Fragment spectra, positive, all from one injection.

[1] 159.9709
97.9696 773 C3NOS+ (loss of CH2O3)
113.9641 224 C3NO2S+ (loss of CH2O2)
114.0934 311
115.0932 144
132.9736 137
141.9610 999 C4NO3S+ (loss of H2O)
159.9695 848 precursor
Best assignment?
Best ion formula, uncertain: C4H2NO4S+. A better scan would help confirm this. (p = 0.78). Retention 1.5 min.

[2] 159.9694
97.9691 539 C3NOS+ (loss of CH2O3)
97.9973 133
113.9664 127
114.0943 260
117.9804 87
141.9595 999 C4NO3S+ (loss of H2O)
154.9885 109
159.9684 201 precursor
What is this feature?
Best ion formula, uncertain: C4H2NO4S+. A better scan would help confirm this. (p = 0.80). Retention 1.6 min.

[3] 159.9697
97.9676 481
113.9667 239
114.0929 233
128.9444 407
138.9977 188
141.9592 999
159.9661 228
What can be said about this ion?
Best ion formula, uncertain: C4H2NO4S+. A better scan would help confirm this. Retention 1.6 min.

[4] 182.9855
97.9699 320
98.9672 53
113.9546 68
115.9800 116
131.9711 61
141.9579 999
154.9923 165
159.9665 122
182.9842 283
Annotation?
Reads as inorganic or metal-containing ion. A better scan would help confirm this. (p = 0.78). Retention 1.7 min.

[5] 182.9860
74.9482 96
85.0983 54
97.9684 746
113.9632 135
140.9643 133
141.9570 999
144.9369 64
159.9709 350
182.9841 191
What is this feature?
Reads as inorganic or metal-containing ion. (p = 0.80). Retention 1.7 min.

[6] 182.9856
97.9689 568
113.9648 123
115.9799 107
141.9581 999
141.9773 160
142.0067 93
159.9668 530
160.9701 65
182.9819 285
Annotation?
Reads as inorganic or metal-containing ion. (p = 0.80). Retention 1.7 min.

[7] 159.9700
97.9672 244
113.9653 204 C3NO2S+ (loss of CH2O2)
115.0373 238
116.8369 162
141.9576 999 C4NO3S+ (loss of H2O)
154.9987 128
155.8812 68
What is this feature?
Best ion formula, uncertain: C4H2NO4S+. A better scan would help confirm this. (p = 0.80). Retention 1.7 min.

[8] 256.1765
117.0896 132 C6H13O2+
133.0829 116
153.1263 190
155.1176 232
233.0370 218
239.1493 999 C10H23O6+ (loss of NH3)
239.1985 39
Annotation?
Ion formula C10H26NO6+; adduct and structure open. A better scan would help confirm this. (p = 0.92). Retention 1.7 min.

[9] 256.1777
133.0871 177 C6H13O3+ from *CCOCCOCCO
143.0104 175
167.1456 119
177.1099 149 C8H17O4+ from *CCOCCOCCOCCO
181.0667 64
197.0085 137
221.0917 115
236.9623 76
239.1488 999 C10H23O6+ (loss of NH3)
240.0912 36
240.1460 80 C9H22NO6+ (loss of CH4)
Best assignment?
[M+NH4]+ of C10H22O6, probably pentaethylene glycol, OCCOCCOCCOCCOCCO. A better scan would help confirm this. (p = 0.74). Retention 1.8 min.
Chance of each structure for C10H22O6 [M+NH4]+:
  pentaethylene glycol, OCCOCCOCCOCCOCCO, p=74%
  other, p=26%

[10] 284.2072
95.0495 105 C6H7O+
133.0827 200
134.9666 135
163.0984 86
195.1145 102
239.1483 999 C10H23O6+ (loss of C2H7N)
239.8114 27
240.1570 138
241.9779 43
267.1076 288
Which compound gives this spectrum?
Likely formula C12H26O6 ([M+NH4]+, ion C12H30NO6+). A better scan would help confirm this. (p = 0.85). Retention 1.8 min.
Chance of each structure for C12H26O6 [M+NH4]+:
  3,6,9,12,15-Pentaoxaheptadecan-1-ol, CCOCCOCCOCCOCCOCCO, p=49%
  other, p=51%

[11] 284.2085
103.0770 128 C5H11O2+
112.9667 53
115.0847 96
133.0762 61
177.1612 86
238.1673 130 C10H24NO5+ (loss of C2H6O)
239.1469 999 C10H23O6+ (loss of C2H7N)
240.1576 148
241.7830 14
272.7664 30
284.2101 190
Which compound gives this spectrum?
Likely formula C12H26O6 ([M+NH4]+, ion C12H30NO6+). Class: Organooxygen compounds. A better scan would help confirm this. (p = 0.85). Retention 1.8 min.
Chance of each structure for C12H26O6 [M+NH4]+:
  3,6,9,12,15-Pentaoxaheptadecan-1-ol, CCOCCOCCOCCOCCOCCO, p=49%
  other, p=51%

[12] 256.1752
97.1006 142 C7H13+
121.1044 79
133.0832 99
151.0984 189
196.1294 109
197.0526 96
239.1495 999 C10H23O6+ (loss of NH3)
239.2306 127
240.1543 102
241.2677 34
What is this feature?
[M+NH4]+ of C10H22O6, probably pentaethylene glycol, OCCOCCOCCOCCOCCO. A better scan would help confirm this. (p = 0.82). Retention 1.8 min.
Chance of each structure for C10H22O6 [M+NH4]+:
  pentaethylene glycol, OCCOCCOCCOCCOCCO, p=82%
  other, p=18%

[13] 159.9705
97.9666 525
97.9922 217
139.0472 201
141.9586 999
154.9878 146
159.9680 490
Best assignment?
Best ion formula, uncertain: C4H2NO4S+. A better scan would help confirm this. Retention 1.8 min.

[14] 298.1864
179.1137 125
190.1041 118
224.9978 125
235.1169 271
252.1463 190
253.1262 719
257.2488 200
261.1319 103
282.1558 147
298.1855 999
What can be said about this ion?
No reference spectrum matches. Candidate ion formulas, none certain: C12H28NO7+ 0.22. Mass differences fit C2H7N to 253.1262, C2H6O to 252.1463. Retention 1.9 min.

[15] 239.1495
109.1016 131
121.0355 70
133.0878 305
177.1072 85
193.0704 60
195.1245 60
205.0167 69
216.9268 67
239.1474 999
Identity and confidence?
Ion formula C10H23O6+; adduct and structure open. A better scan would help confirm this. Retention 1.9 min.

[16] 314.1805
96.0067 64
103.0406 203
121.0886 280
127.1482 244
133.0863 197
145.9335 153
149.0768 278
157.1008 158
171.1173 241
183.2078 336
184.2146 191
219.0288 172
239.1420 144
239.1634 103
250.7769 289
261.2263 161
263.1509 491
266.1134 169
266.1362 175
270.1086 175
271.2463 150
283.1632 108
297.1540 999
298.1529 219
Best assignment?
Best ion formula, uncertain: C12H28NO8+. A better scan would help confirm this. Retention 1.9 min.

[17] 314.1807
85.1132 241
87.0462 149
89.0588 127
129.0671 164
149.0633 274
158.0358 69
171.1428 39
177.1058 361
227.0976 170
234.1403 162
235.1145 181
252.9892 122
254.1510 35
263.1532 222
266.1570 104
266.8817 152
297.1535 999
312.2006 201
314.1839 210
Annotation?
Ion formula C12H28NO8+; adduct and structure open. A better scan would help confirm this. Much of the strong signal is not assigned to this ion. Retention 1.9 min.

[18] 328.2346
89.0613 56 C4H9O2+
106.0421 34
123.0388 30
133.0839 34
151.0925 27
177.1120 33
186.0849 20
195.1224 44 C8H19O5+
221.1420 54
231.0776 17
240.1577 45 C13H22NO3+ (loss of CH12O4)
247.1201 123
264.9961 29
283.1740 999 C12H27O7+ (loss of C2H7N)
283.2773 32
284.1780 169
285.1813 72
286.2817 35
287.1301 10
291.9483 53
308.1663 40
312.1237 27
328.2343 719 precursor
Which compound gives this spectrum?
Best ion formula, uncertain: C14H34NO7+. A better scan would help confirm this. (p = 0.57). Retention 2.0 min.
Chance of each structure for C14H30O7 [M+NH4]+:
  CCOCCOCCOCCOCCOCCOCCO, p=33%
  other, p=67%

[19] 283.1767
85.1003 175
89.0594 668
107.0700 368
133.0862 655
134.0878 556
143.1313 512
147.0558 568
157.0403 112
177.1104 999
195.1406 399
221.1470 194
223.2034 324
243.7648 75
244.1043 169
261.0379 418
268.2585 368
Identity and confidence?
Tentatively Hexaethylene glycol, OCCOCCOCCOCCOCCOCCO or a related isomer (C12H26O7, [M+H]+). Retention 2.0 min.

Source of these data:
Organism: Homo sapiens
Instrument: maXis
Preparation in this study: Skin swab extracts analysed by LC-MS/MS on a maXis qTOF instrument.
Material: skin swab extract
Dataset: skin swabs
MassIVE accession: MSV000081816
